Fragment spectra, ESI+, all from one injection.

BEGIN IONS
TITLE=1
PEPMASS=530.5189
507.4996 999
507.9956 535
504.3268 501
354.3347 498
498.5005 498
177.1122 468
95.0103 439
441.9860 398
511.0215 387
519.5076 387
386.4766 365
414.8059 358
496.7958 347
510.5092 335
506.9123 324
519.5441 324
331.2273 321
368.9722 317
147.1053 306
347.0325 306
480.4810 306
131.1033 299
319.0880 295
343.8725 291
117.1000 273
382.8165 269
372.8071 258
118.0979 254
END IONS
Mass differences fit HF to 510.5092. Small ions: 118.0979 C4H12N3O+. RT 5.0 min.

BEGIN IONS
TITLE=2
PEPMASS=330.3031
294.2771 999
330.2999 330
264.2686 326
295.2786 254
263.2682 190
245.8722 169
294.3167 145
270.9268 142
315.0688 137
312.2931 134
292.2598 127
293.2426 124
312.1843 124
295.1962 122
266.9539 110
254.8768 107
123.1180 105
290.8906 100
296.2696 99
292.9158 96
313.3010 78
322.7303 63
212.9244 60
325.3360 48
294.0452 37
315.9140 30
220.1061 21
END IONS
Mass differences fit H2O to 312.2931. Fragment formulas: 294.2771 C19H36NO+, 264.2686 C18H34N+. Best ion formula, uncertain: C19H40NO3+. RT 5.0 min.

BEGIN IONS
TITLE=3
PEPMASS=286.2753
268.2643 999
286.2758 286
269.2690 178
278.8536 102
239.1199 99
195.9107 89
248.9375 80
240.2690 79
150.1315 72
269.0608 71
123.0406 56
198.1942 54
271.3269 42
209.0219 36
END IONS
Mass differences fit H2O to 268.2643. Fragments: 268.2643 C17H34NO+, 240.2690 C16H34N+. Likely formula C17H35NO2 ([M+H]+, ion C17H36NO2+). (p = 0.81). RT 5.2 min.

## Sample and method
Organism: Homo sapiens
Instrument: maXis
Study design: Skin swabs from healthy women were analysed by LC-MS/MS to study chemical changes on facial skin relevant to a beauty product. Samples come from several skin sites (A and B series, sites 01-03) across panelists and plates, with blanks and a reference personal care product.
Material: facial skin swab
Clinical group: healthy
Method: C18 reverse phase, ESI positive, maXis
Extract: ethanol-water 1:1
Study: Shiseido skin samples
